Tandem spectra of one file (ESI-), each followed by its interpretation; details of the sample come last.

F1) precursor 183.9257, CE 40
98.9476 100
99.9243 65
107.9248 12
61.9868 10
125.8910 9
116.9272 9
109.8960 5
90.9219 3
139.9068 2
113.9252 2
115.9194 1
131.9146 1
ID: Likely inorganic or metal-containing ion. (p = 0.80). RT = 14.6 min

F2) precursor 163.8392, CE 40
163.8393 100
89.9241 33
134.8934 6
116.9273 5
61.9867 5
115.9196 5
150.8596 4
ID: Likely inorganic or metal-containing ion. (p = 0.80). RT = 15.0 min

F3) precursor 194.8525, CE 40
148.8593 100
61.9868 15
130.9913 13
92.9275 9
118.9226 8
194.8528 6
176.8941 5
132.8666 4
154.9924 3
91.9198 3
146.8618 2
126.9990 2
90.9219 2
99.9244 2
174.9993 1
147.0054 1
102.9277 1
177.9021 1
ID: Likely inorganic or metal-containing ion. (p = 0.80) The spectrum may be mixed. RT = 16.3 min

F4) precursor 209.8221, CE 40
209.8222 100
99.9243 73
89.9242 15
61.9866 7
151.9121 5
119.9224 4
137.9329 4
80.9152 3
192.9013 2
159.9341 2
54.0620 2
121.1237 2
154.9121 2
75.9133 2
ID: Likely inorganic or metal-containing ion. (p = 0.65). RT = 16.7 min

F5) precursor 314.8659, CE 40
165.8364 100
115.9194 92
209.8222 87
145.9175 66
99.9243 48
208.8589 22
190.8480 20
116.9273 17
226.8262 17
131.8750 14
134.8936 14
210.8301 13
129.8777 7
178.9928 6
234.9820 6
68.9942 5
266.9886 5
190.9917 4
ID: Likely inorganic or metal-containing ion. (p = 0.80). RT = 17.3 min

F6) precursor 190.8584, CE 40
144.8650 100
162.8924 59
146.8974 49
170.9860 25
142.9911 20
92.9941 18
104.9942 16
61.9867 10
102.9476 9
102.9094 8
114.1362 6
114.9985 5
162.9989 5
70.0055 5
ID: Likely inorganic or metal-containing ion. (p = 0.80). RT = 19.0 min

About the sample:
Organism or sample type: Mus musculus
MS platform: Thermo Q Exactive Plus Orbitrap
Run details: time: 3 days post-surgery; genotype: Fgf21 floxed control (wild type); treatment: transverse aortic constriction; method: negative ion mode, reversed phase C18; material: heart; timepoint: 3 Days
Dataset: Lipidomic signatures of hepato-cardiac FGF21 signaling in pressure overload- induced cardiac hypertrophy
